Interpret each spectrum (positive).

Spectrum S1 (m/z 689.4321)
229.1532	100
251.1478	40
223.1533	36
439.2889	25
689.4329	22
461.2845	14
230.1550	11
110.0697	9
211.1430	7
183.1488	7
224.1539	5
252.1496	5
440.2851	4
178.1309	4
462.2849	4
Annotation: [M+H]+ of C34H56N8O7; a weak lead is CC(C)CC(NC(=O)C1CCCN1C(=O)C(CC(C)C)NC(=O)C1CCCN1C(=O)C(CC(C)C)NC(=O)C(N)Cc1cnc[nH]1)C(=O)O or something close to it. Estimated probability 0.51. It comes off at 3.9 min.
Peak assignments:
m/z 110.0697 C5H8N3+
m/z 178.1309 C10H16N3+
m/z 183.1488 C10H19N2O+
m/z 211.1430 C11H19N2O2+
m/z 229.1532 C11H21N2O3+
m/z 689.4329 precursor
Structure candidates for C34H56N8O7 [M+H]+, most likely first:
CC(C)CC(NC(=O)C1CCCN1C(=O)C(CC(C)C)NC(=O)C1CCCN1C(=O)C(CC(C)C)NC(=O)C(N)Cc1cnc[nH]1)C(=O)O, p=0.31
CC(C)CC(N)C(=O)NC(Cc1cnc[nH]1)C(=O)NC(CC(C)C)C(=O)N1CCCC1C(=O)NC(CC(C)C)C(=O)N1CCCC1C(=O)O, p=0.04
other, p=0.65

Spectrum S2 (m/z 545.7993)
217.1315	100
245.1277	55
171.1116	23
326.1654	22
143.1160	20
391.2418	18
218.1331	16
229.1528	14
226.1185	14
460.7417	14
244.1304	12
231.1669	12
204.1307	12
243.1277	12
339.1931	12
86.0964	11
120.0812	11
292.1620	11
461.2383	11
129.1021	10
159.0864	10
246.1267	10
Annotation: Low-mass fragments fit 86.0964 C5H12N+. No confident formula. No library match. It comes off at 4.0 min.

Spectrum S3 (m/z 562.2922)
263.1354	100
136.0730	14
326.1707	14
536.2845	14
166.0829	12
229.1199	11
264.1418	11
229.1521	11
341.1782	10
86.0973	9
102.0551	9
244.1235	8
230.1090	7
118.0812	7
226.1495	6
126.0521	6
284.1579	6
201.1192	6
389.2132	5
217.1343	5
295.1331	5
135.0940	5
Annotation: Low-mass fragments fit 102.0551 C4H8NO2+, 86.0973 C5H12N+. No confident formula. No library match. It comes off at 4.0 min.

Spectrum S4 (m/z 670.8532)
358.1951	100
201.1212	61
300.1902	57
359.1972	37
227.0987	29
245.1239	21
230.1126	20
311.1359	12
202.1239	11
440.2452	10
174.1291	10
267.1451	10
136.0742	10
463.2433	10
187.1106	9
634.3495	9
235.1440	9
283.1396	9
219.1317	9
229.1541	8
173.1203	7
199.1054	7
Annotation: No confident formula. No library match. It comes off at 4.0 min.

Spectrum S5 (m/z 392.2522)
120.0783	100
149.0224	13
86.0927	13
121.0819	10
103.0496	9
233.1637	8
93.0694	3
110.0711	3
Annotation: [M+H]+ of C21H33N3O4; a weak lead is Phe-Leu-Ile, CCC(C)C(NC(=O)C(CC(C)C)NC(=O)C(N)Cc1ccccc1)C(=O)O or something close to it. Class: Polypeptides. Estimated probability 0.52. It comes off at 4.1 min.
Peak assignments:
m/z 103.0496 C3H7N2O2+
m/z 120.0783 C8H10N+
m/z 149.0224 C8H5O3+
m/z 233.1637 C14H21N2O+ (C7H13NO3 lost)

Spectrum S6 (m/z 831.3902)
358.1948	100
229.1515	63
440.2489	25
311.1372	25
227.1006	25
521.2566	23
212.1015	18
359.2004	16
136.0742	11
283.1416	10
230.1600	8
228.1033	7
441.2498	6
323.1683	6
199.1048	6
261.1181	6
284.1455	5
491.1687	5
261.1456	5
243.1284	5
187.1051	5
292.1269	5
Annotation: Best ion formula, uncertain: C43H55N6O11+. Estimated probability 0.56. It comes off at 4.2 min.
Peak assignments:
m/z 136.0742 C8H10NO+
m/z 187.1051 C8H15N2O3+
m/z 212.1015 C9H14N3O3+
m/z 230.1600 C9H20N5O2+
m/z 243.1284 C6H19N4O6+
m/z 261.1181 C9H17N4O5+
m/z 283.1416 C17H19N2O2+
m/z 292.1269 C14H18N3O4+
m/z 311.1372 C18H19N2O3+

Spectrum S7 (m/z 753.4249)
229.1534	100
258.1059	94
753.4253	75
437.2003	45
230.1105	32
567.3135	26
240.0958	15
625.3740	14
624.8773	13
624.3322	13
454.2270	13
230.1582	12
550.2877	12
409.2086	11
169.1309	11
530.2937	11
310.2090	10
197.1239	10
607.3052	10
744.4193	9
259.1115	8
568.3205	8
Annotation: No confident formula. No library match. It comes off at 4.2 min.

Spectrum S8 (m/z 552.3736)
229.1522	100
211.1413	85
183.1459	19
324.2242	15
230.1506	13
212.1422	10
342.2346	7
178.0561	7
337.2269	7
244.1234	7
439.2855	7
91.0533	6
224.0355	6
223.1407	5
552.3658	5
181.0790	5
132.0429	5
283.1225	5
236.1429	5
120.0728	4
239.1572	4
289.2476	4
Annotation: Ion C28H50N5O6+, likely [M+H]+ of C28H49N5O6; structure open. Estimated probability 0.76. It comes off at 4.2 min.
Peak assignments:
m/z 91.0533 C7H7+
m/z 132.0429 C8H6NO+
m/z 211.1413 C11H19N2O2+
m/z 229.1522 C11H21N2O3+
m/z 236.1429 C17H18N+
m/z 239.1572 C9H23N2O5+
m/z 244.1234 C5H18N5O6+
m/z 283.1225 C20H15N2+
m/z 439.2855 C22H39N4O5+ (C6H11NO lost)
m/z 552.3658 precursor
Structure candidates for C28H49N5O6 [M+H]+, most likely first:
CC(C)CC(N)C(=O)N1CCCC1C(=O)NC(CC(C)C)C(=O)N1CCCC1C(=O)NC(CC(C)C)C(=O)O, p=0.15
CCC(C)C(N)C(=O)N1CCCC1C(=O)NC(C(=O)N1CCCC1C(=O)NC(C(=O)O)C(C)CC)C(C)CC (in silico), p=0.03
other, p=0.82

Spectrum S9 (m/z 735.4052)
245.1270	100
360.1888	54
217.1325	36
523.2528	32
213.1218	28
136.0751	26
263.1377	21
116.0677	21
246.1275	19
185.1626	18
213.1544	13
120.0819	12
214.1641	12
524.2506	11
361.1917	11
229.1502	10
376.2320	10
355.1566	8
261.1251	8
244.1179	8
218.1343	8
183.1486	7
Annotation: [M+H]+ of C39H54N6O8; a weak lead is CC(C)CC(N)C(=O)NC(C(=O)NC(Cc1ccc(O)cc1)C(=O)N1CCCC1C(=O)NC(Cc1ccccc1)C(=O)N1CCCC1C(=O)O)C(C)C or something close to it. Class: Polypeptides. Estimated probability 0.52. It comes off at 4.2 min.
Peak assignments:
m/z 136.0751 C8H10NO+
m/z 183.1486 C10H19N2O+
m/z 185.1626 C10H21N2O+
m/z 213.1218 C10H17N2O3+
m/z 214.1641 C9H20N5O+
m/z 217.1325 C13H17N2O+
m/z 245.1270 C14H17N2O2+
m/z 261.1251 C19H17O+
m/z 263.1377 C14H19N2O3+
m/z 360.1888 C19H26N3O4+
m/z 523.2528 C28H35N4O6+
Structure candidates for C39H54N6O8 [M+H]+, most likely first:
CC(C)CC(N)C(=O)NC(C(=O)NC(Cc1ccc(O)cc1)C(=O)N1CCCC1C(=O)NC(Cc1ccccc1)C(=O)N1CCCC1C(=O)O)C(C)C, p=0.38
CCC(C)C(NC(=O)C(N)C(C)C)C(=O)NC(Cc1ccc(O)cc1)C(=O)N1CCCC1C(=O)NC(Cc1ccccc1)C(=O)N1CCCC1C(=O)O (in silico), p=0.03
other, p=0.59

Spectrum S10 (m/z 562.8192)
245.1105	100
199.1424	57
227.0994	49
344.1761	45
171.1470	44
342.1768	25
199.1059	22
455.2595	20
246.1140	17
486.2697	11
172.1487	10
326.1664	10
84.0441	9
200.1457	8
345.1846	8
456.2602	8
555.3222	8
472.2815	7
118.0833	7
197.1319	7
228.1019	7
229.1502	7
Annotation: Low-mass fragments fit 84.0441 C4H6NO+. No confident formula. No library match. It comes off at 4.3 min.

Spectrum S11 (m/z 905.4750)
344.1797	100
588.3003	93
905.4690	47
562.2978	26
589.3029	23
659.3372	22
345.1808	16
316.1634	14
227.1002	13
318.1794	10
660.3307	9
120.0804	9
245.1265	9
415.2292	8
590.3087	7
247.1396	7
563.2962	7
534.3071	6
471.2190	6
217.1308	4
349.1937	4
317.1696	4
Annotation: [M+H]+ of C46H64N8O11; a weak lead is CC(NC(=O)C(NC(=O)C(N)Cc1ccccc1)C(C)C)C(=O)N1CCCC1C(=O)NC(Cc1ccccc1)C(=O)N1CCCC1C(=O)NC(CCC(=O)O)C(=O)NC(C(=O)O)C(C)C or something close to it. Class: Carboxylic acids and derivatives. Estimated probability 0.65. It comes off at 4.3 min.
Peak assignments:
m/z 120.0804 C8H10N+
m/z 217.1308 C13H17N2O+
m/z 245.1265 C14H17N2O2+
m/z 316.1634 C17H22N3O3+
m/z 318.1794 C17H24N3O3+
m/z 905.4690 precursor
Structure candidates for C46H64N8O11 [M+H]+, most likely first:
CC(NC(=O)C(NC(=O)C(N)Cc1ccccc1)C(C)C)C(=O)N1CCCC1C(=O)NC(Cc1ccccc1)C(=O)N1CCCC1C(=O)NC(CCC(=O)O)C(=O)NC(C(=O)O)C(C)C, p=0.65
other, p=0.35

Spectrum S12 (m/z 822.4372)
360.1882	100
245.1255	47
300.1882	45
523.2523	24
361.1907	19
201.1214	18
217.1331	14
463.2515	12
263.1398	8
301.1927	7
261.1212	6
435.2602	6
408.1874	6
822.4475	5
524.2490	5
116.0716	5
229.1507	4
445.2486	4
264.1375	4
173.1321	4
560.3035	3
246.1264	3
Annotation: Ion C42H60N7O10+, likely [M+H]+ of C42H59N7O10; structure open. Class: Carboxylic acids and derivatives. Estimated probability 0.88. It comes off at 4.3 min.
Peak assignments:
m/z 201.1214 C9H17N2O3+
m/z 217.1331 C13H17N2O+
m/z 245.1255 C14H17N2O2+
m/z 261.1212 C14H17N2O3+
m/z 263.1398 C19H19O+
Structure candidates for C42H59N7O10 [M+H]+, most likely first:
CC(C)CC(NC(=O)C(N)CO)C(=O)NC(C(=O)NC(Cc1ccc(O)cc1)C(=O)N1CCCC1C(=O)NC(Cc1ccccc1)C(=O)N1CCCC1C(=O)O)C(C)C (in silico), p=0.11
CCC(C)C(NC(=O)C(N)CO)C(=O)NC(C(=O)NC(Cc1ccc(O)cc1)C(=O)N1CCCC1C(=O)NC(Cc1ccccc1)C(=O)N1CCCC1C(=O)O)C(C)C (in silico), p=0.04
other, p=0.85

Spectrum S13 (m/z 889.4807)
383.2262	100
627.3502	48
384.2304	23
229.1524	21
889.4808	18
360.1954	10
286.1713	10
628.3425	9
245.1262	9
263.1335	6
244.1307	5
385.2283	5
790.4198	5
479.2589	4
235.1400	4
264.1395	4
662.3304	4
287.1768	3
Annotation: [M+H]+ of C46H64N8O10; a weak lead is CCC(C)C(NC(=O)C1CCCN1C(=O)CNC(=O)C1CCCN1C(=O)C(Cc1ccccc1)NC(=O)C1CCCN1C(=O)C(Cc1ccc(O)cc1)NC(=O)C(N)C(C)C)C(=O)O or something close to it. Class: Carboxylic acids and derivatives. Estimated probability 0.51. It comes off at 4.3 min.
Structure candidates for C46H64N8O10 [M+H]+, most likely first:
CCC(C)C(NC(=O)C1CCCN1C(=O)CNC(=O)C1CCCN1C(=O)C(Cc1ccccc1)NC(=O)C1CCCN1C(=O)C(Cc1ccc(O)cc1)NC(=O)C(N)C(C)C)C(=O)O, p=0.38
other, p=0.62

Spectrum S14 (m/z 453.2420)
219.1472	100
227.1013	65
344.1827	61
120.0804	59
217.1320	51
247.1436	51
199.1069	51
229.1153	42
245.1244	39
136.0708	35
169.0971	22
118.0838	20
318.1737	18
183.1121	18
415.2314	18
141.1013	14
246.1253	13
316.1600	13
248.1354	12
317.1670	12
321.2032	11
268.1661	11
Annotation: Low-mass fragments fit 120.0804 C8H10N+, 118.0838 C5H12NO2+. No confident formula. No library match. It comes off at 4.3 min.

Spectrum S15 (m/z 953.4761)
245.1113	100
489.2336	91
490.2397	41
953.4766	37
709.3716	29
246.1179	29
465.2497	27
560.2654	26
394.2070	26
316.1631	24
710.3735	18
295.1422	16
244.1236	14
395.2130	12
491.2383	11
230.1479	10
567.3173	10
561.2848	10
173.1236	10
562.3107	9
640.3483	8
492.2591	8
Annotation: Best ion formula, uncertain: C50H65N8O11+. Estimated probability 0.66. It comes off at 4.3 min.
Peak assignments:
m/z 230.1479 C10H20N3O3+
m/z 244.1236 C5H18N5O6+
m/z 246.1179 C8H16N5O4+
m/z 316.1631 C17H22N3O3+
m/z 953.4766 precursor
Structure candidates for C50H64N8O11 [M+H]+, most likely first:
CC(NC(=O)C(NC(=O)C(Cc1ccccc1)NC(=O)C(N)Cc1ccccc1)C(C)C)C(=O)N1CCCC1C(=O)NC(Cc1ccccc1)C(=O)N1CCCC1C(=O)NC(CCC(=O)O)C(=O)O (in silico), p=0.12
other, p=0.88

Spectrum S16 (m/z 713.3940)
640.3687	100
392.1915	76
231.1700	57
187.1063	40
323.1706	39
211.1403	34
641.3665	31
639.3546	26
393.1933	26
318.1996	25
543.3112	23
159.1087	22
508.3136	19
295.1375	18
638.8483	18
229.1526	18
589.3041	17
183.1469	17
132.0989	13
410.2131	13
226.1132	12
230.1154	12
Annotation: No confident formula. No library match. It comes off at 4.4 min.

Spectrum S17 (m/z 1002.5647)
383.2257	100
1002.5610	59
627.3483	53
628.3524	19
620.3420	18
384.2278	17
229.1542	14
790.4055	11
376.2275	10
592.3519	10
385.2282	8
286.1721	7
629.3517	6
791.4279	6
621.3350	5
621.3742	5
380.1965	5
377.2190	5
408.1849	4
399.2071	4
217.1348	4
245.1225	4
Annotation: Ion C52H76N9O11+, likely [M+H]+ of C52H75N9O11; structure open. Estimated probability 0.85. It comes off at 4.4 min.
Peak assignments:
m/z 229.1542 C11H21N2O3+
m/z 1002.5610 precursor

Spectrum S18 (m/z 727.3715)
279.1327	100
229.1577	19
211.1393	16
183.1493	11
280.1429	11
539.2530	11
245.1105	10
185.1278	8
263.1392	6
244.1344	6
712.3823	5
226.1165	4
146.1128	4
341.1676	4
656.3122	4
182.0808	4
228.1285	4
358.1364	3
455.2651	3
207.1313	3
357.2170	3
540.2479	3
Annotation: No confident formula. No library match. It comes off at 4.4 min.

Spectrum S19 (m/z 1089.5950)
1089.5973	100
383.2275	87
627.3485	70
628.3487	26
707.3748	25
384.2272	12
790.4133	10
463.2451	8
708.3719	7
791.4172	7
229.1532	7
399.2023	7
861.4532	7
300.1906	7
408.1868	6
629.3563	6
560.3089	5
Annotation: [M+H]+ of C55H80N10O13; a weak lead is CCC(C)C(NC(=O)C1CCCN1C(=O)CNC(=O)C1CCCN1C(=O)C(Cc1ccccc1)NC(=O)C1CCCN1C(=O)C(Cc1ccc(O)cc1)NC(=O)C(NC(=O)C(CC(C)C)NC(=O)C(N)CO)C(C)C)C(=O)O or something close to it. Class: Polypeptides. Estimated probability 0.50. It comes off at 4.5 min.
Peak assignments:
m/z 229.1532 C11H21N2O3+
m/z 1089.5973 precursor
Structure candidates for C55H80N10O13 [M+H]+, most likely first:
CCC(C)C(NC(=O)C1CCCN1C(=O)CNC(=O)C1CCCN1C(=O)C(Cc1ccccc1)NC(=O)C1CCCN1C(=O)C(Cc1ccc(O)cc1)NC(=O)C(NC(=O)C(CC(C)C)NC(=O)C(N)CO)C(C)C)C(=O)O, p=0.50
other, p=0.50

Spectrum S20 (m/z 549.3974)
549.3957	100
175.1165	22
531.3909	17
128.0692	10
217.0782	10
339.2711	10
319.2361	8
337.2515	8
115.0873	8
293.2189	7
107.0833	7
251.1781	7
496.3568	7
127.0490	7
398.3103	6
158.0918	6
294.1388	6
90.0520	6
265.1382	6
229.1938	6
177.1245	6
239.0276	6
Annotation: Likely Arg-UDCA, CC(CCC(=O)NC(CCCNC(=N)N)C(=O)O)C1CCC2C3C(O)CC4CC(O)CCC4(C)C3CCC12C or a close isomer (C30H52N4O5, [M+H]+). Class: Steroids and steroid derivatives. A better scan would help confirm this. Estimated probability 0.78. It comes off at 5.0 min.
Peak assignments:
m/z 107.0833 C8H11+
m/z 127.0490 C5H7N2O2+
m/z 128.0692 C6H10NO2+
m/z 158.0918 C6H12N3O2+
m/z 175.1165 C6H15N4O2+
m/z 217.0782 C8H13N2O5+
m/z 229.1938 C17H25+
m/z 251.1781 C19H23+
m/z 293.2189 C17H29N2O2+
m/z 319.2361 C19H31N2O2+
m/z 339.2711 C18H35N4O2+
m/z 531.3909 C30H51N4O4+ (H2O lost)
m/z 549.3957 precursor
Structure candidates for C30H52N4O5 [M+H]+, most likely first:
Arg-UDCA, CC(CCC(=O)NC(CCCNC(=N)N)C(=O)O)C1CCC2C3C(O)CC4CC(O)CCC4(C)C3CCC12C, p=0.09
Arg-DCA, CC(CCC(=O)NC(CCCNC(=N)N)C(=O)O)C1CCC2C3CCC4CC(O)CCC4(C)C3CC(O)C12C, p=0.04
other, p=0.87

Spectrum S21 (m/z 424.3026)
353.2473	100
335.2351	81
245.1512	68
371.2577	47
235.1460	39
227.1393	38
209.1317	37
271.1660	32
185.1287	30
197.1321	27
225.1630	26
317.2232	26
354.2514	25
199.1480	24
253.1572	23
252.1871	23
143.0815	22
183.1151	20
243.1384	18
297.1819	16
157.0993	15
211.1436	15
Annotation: Ion C24H42NO5+, likely [M+NH4]+ of C24H38O5; structure open. Class: Steroids and steroid derivatives. Estimated probability 0.87. It comes off at 5.1 min.
Peak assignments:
m/z 157.0993 C12H13+
m/z 183.1151 C14H15+
m/z 197.1321 C15H17+
m/z 199.1480 C15H19+
m/z 209.1317 C16H17+
m/z 225.1630 C17H21+ (C7H21NO5 lost)
m/z 227.1393 C16H19O+ (C8H23NO4 lost)
m/z 335.2351 C24H31O+ (H11NO4 lost)
m/z 353.2473 C24H33O2+ (H9NO3 lost)
m/z 371.2577 C24H35O3+ (2 H2O + NH3 lost)
Structure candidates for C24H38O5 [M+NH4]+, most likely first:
7-Ketodeoxycholic acid, CC(CCC(=O)O)C1CCC2C3C(=O)CC4CC(O)CCC4(C)C3CC(O)C12C, p=0.28
3-alpha-7-beta-12-keto, CC(CCC(=O)O)C1CCC2C3C(O)CC4CC(O)CCC4(C)C3CC(=O)C12C, p=0.08
3beta,7alpha,12alpha-Trihydroxychol-5-en-24-oic Acid, CC(CCC(=O)O)C1CCC2C3C(O)C=C4CC(O)CCC4(C)C3CC(O)C12C, p=0.06
other, p=0.58

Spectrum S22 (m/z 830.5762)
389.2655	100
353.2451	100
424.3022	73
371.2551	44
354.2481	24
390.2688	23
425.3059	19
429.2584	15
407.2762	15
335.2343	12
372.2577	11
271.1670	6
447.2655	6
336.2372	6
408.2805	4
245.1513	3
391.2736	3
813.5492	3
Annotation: [2M+NH4]+ of C24H38O5, probably 3-alpha-7-beta-12-keto, CC(CCC(=O)O)C1CCC2C3C(O)CC4CC(O)CCC4(C)C3CC(=O)C12C. Class: Steroids and steroid derivatives. Another ion of the same compound would help confirm this. Estimated probability 0.75. It comes off at 5.1 min.
Peak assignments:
m/z 271.1670 C18H23O2+
m/z 335.2343 C24H31O+
m/z 353.2451 C24H33O2+
m/z 371.2551 C24H35O3+
m/z 389.2655 C24H37O4+
m/z 407.2762 C24H39O5+
m/z 424.3022 C24H42NO5+
m/z 447.2655 C33H35O+

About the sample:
Sample origin: Mus musculus
MS platform: maXis
Preparation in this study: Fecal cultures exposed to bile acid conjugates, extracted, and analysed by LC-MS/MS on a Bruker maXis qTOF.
Method: LC-MS maXis
Dose: 50 uM
Material: fecal culture
Treatment: Phe-conjugated bile acid
Data set: Fecul Cultures with Microbially Conjugated Bile Acids
Tags: Bile acid
Repository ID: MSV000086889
